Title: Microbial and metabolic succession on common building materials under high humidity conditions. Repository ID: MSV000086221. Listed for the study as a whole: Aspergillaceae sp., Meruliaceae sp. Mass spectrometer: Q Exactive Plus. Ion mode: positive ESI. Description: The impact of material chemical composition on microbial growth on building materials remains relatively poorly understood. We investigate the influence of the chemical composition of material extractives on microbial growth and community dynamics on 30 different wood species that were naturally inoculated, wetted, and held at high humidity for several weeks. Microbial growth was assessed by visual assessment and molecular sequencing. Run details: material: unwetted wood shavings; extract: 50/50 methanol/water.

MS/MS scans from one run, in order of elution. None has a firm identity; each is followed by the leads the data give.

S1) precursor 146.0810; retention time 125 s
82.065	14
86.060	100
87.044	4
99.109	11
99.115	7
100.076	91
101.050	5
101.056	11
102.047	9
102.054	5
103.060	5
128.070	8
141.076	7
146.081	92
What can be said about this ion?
Likely formula C6H11NO3 ([M+H]+, ion C6H12NO3+).
Peak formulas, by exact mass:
  m/z 146.081 C6H12NO3+ precursor
  m/z 128.070 C6H10NO2+ (H2O lost)
  m/z 100.076 C5H10NO+ (CH2O2 lost)
  m/z 87.044 C4H7O2+ (C2H5NO lost)
  m/z 86.060 C4H8NO+ (C2H4O2 lost)
  m/z 82.065 C5H8N+ (CH2O2 + H2O lost)

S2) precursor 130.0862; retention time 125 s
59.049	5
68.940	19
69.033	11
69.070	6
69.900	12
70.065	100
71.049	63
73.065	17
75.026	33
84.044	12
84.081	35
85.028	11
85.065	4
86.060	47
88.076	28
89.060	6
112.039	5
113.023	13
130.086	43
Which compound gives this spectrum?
Likely formula C6H11NO2 ([M+H]+, ion C6H12NO2+).
Chance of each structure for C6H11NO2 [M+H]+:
  4-Acetamidobutanal, CC(=O)NCCCC=O (0.46)
  other (0.54)
Peak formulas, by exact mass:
  m/z 130.086 C6H12NO2+ precursor
  m/z 89.060 C4H9O2+ (C2H3N lost)
  m/z 88.076 C4H10NO+ (C2H2O lost)
  m/z 86.060 C4H8NO+ (C2H4O lost)
  m/z 85.065 C5H9O+ (CH3NO lost)
  m/z 85.028 C4H5O2+ (C2H7N lost)
  m/z 84.081 C5H10N+ (CH2O2 lost)
  m/z 84.044 C4H6NO+ (C2H6O lost)
  m/z 73.065 C4H9O+ (C2H3NO lost)
  m/z 71.049 C4H7O+ (C2H5NO lost)
  m/z 70.065 C4H8N+ (C2H4O2 lost)
  m/z 69.070 C5H9+ (CH3NO2 lost)
  m/z 69.033 C4H5O+ (C2H7NO lost)
  m/z 59.049 C3H7O+ (C3H5NO lost)

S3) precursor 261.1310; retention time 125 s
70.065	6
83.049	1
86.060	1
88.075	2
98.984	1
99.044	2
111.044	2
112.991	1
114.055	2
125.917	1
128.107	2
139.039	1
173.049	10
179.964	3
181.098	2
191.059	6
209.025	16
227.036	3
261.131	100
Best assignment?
Small ions: 114.055 C5H8NO2+, 88.075 C4H10NO+, 86.060 C4H8NO+, 83.049 C5H7O+, 70.065 C4H8N+.

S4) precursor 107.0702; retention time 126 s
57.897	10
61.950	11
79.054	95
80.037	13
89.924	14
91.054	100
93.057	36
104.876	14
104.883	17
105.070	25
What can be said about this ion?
Ion formula C4H11O3+; adduct and structure open. This scan alone may not settle the call. Much of the strong signal is not assigned to this ion.

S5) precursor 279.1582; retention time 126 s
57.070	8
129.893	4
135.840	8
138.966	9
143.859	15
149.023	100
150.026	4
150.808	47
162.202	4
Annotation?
Likely formula C16H22O4 ([M+H]+, ion C16H23O4+). Likely class: Benzene and substituted derivatives.
Chance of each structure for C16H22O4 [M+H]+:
  Dibutyl phthalate, CCCCOC(=O)c1ccccc1C(=O)OCCCC (0.30)
  Diisobutyl phthalate, CC(C)COC(=O)c1ccccc1C(=O)OCC(C)C (0.06)
  MEHP, CCCCC(CC)COC(=O)c1ccccc1C(=O)O (0.03)
  Octyl hydrogen phthalate, CCCCCCCCOC(=O)c1ccccc1C(=O)O (0.03)
  other (0.58)
Peak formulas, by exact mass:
  m/z 149.023 C8H5O3+ (C8H18O lost)
  m/z 57.070 C4H9+

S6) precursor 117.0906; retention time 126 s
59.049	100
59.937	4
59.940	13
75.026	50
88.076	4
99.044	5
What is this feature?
Ion formula C6H13O2+; adduct and structure open. This scan alone may not settle the call.
Peak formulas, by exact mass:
  m/z 59.049 C3H7O+ (C3H6O lost)

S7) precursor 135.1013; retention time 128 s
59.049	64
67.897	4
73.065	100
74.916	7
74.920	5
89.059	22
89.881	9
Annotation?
Likely 2-(2-Ethoxyethoxy)ethanol, CCOCCOCCO (C6H14O3, [M+H]+).
Chance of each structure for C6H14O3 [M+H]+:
  2-(2-Ethoxyethoxy)ethanol, CCOCCOCCO (0.77)
  other (0.23)
Peak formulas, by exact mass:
  m/z 89.059 C4H9O2+ (C2H6O lost)
  m/z 73.065 C4H9O+ (*CCOCC)
  m/z 59.049 C3H7O+ (C3H8O2 lost)

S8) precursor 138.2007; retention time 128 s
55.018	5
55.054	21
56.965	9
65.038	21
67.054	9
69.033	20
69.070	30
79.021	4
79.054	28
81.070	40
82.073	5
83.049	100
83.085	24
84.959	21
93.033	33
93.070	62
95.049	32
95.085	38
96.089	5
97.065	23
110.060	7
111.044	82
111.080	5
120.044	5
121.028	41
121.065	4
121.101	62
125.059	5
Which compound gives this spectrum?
No confident match or formula.

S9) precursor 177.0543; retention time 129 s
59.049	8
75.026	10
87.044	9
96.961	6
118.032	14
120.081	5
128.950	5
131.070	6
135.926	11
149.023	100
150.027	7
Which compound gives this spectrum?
[M+H-H2O]+ of C10H10O4; probably Monoethyl phthalate, CCOC(=O)c1ccccc1C(=O)O or a near isomer.
Chance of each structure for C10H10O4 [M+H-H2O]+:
  Monoethyl phthalate, CCOC(=O)c1ccccc1C(=O)O (0.48)
  other (0.52)
Peak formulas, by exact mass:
  m/z 149.023 C8H5O3+ (C2H4 lost)

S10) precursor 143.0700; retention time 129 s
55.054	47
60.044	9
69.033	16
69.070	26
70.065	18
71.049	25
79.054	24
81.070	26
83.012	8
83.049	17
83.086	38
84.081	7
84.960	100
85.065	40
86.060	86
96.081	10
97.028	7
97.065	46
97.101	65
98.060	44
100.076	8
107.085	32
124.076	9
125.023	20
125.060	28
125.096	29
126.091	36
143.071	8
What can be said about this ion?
Losses from the precursor: H2O to 125.060, CH2O2 to 97.065, CH2O2 + H2O to 79.054, C2H2O3 to 69.070. Small ions: 86.060 C4H8NO+, 83.086 C6H11+, 83.012 C4H3O2+, 81.070 C6H9+, 79.054 C6H7+, 70.065 C4H8N+, 69.070 C5H9+, 55.054 C4H7+.

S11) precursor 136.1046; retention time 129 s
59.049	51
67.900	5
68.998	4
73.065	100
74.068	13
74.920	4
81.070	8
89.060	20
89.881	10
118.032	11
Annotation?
Likely 2-(2-Ethoxyethoxy)ethanol, CCOCCOCCO (C6H14O3, [M+H]+). Likely class: Organooxygen compounds. The selected precursor is its M+1 isotope peak.

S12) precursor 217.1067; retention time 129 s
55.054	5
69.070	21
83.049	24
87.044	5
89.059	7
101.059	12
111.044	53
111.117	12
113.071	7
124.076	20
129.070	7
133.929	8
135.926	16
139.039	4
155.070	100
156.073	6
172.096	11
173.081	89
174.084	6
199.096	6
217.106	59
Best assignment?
Tentatively Lactone G (AA-DEG), O=C1CCCCC(=O)OCCOCCO1 (C10H16O5, [M+H]+).
Chance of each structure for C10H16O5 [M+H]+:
  Lactone G (AA-DEG), O=C1CCCCC(=O)OCCOCCO1 (0.60)
  other (0.40)
Peak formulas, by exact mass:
  m/z 217.106 C10H17O5+ precursor
  m/z 199.096 C10H15O4+ (H2O lost)
  m/z 173.081 C8H13O4+ (C2H4O lost)
  m/z 155.070 C8H11O3+ (C2H6O2 lost)
  m/z 139.039 C7H7O3+ (C3H10O2 lost)
  m/z 111.117 C8H15+ (C2H2O5 lost)
  m/z 111.044 C6H7O2+ (C4H10O3 lost)
  m/z 101.059 C5H9O2+ (C5H8O3 lost)
  m/z 89.059 C4H9O2+ (C6H8O3 lost)
  m/z 87.044 C4H7O2+ (C6H10O3 lost)
  m/z 83.049 C5H7O+ (C5H10O4 lost)
  m/z 69.070 C5H9+ (C5H8O5 lost)
  m/z 55.054 C4H7+ (C6H10O5 lost)

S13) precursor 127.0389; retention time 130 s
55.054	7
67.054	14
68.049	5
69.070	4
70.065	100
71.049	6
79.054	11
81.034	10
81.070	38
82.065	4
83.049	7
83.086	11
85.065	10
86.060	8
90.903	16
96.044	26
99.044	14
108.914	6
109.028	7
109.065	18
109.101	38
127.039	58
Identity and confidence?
Losses from the precursor: CO to 99.044, CH2O2 to 81.034. Small ions: 79.054 C6H7+, 67.054 C5H7+, 55.054 C4H7+.

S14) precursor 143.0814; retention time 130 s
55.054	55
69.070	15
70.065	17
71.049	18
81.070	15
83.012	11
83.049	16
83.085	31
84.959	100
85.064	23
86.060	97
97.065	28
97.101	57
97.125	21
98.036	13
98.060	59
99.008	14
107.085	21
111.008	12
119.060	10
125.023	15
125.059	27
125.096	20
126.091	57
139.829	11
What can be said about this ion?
Likely formula C6H10N2O2 ([M+H]+, ion C6H11N2O2+).

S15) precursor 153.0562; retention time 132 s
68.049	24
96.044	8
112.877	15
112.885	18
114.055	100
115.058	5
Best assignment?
Unknown.

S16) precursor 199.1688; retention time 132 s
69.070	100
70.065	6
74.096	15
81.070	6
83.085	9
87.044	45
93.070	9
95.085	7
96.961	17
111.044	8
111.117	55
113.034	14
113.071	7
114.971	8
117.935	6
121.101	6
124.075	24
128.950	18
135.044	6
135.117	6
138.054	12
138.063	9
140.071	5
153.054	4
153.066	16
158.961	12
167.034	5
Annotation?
Likely formula C12H22O2 ([M+H]+, ion C12H23O2+).
Peak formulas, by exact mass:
  m/z 135.117 C10H15+ (C2H8O2 lost)
  m/z 121.101 C9H13+ (C3H10O2 lost)
  m/z 111.117 C8H15+ (C4H8O2 lost)
  m/z 95.085 C7H11+ (C5H12O2 lost)
  m/z 93.070 C7H9+ (C5H14O2 lost)
  m/z 87.044 C4H7O2+ (C8H16 lost)
  m/z 83.085 C6H11+ (C6H12O2 lost)
  m/z 81.070 C6H9+ (C6H14O2 lost)
  m/z 69.070 C5H9+ (C7H14O2 lost)

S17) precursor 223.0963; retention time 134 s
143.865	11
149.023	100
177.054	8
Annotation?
[M+H]+ of C12H14O4; probably Diethyl phthalate, CCOC(=O)c1ccccc1C(=O)OCC or a near isomer.
Chance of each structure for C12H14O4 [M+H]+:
  Diethyl phthalate, CCOC(=O)c1ccccc1C(=O)OCC (0.36)
  3,3-diethoxy-2-benzofuran-1-one, CCOC1(OCC)OC(=O)c2ccccc21 (0.06)
  ethyl 2-hydroxy-3-propanoylbenzoate, CCOC(=O)c1cccc(C(=O)CC)c1O (0.04)
  other (0.54)
Peak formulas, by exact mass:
  m/z 177.054 C10H9O3+ (C2H6O lost)
  m/z 149.023 C8H5O3+ (C4H10O lost)

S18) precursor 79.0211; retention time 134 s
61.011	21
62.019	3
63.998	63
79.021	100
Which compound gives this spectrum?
Dimethyl sulfoxide, C[S+](C)[O-]; C2H6OS, [M+H]+. No standard was run.
Chance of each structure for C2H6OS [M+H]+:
  Dimethyl sulfoxide, C[S+](C)[O-] (0.90)
  other (0.10)
Peak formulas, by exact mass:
  m/z 79.021 C2H7OS+ precursor
  m/z 61.011 C2H5S+ (H2O lost)

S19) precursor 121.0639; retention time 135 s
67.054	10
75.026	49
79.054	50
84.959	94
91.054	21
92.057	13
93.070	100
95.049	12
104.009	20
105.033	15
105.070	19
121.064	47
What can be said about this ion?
Ion formula probably C8H9O+. This scan alone may not settle the call.
Peak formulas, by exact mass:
  m/z 121.064 C8H9O+ precursor
  m/z 105.033 C7H5O+ (CH4 lost)
  m/z 95.049 C6H7O+ (C2H2 lost)
  m/z 93.070 C7H9+ (CO lost)
  m/z 91.054 C7H7+ (CH2O lost)
  m/z 79.054 C6H7+ (C2H2O lost)
  m/z 67.054 C5H7+ (C3H2O lost)
